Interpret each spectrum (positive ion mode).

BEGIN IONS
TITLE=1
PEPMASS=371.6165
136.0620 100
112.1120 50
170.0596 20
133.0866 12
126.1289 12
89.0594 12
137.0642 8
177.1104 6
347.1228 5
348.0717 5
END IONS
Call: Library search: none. Formula: undetermined. Fragments with one fitting formula: 136.0620 C5H6N5+, 133.0866 C6H13O3+, 112.1120 C7H14N+, 89.0594 C4H9O2+. tR 3.4 min.

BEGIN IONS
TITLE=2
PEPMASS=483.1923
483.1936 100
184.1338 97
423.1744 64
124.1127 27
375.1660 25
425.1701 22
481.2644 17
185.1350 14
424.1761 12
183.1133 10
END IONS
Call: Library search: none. Formula: undetermined. Fragments with one fitting formula: 124.1127 C8H14N+. tR 3.4 min.

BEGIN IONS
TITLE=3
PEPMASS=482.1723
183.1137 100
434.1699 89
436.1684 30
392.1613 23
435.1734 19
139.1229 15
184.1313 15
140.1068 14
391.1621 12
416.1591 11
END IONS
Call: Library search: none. Formula: undetermined. Losses from the precursor: CH2O2 to 436.1684, CH4S to 434.1699. Fragments with one fitting formula: 139.1229 C8H15N2+. tR 3.5 min.

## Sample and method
Organism or sample type: Homo sapiens
Instrument: maXis
Study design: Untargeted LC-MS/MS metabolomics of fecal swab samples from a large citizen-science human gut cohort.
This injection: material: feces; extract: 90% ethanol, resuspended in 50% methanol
Project: AmericanGut3K dataset
Accession: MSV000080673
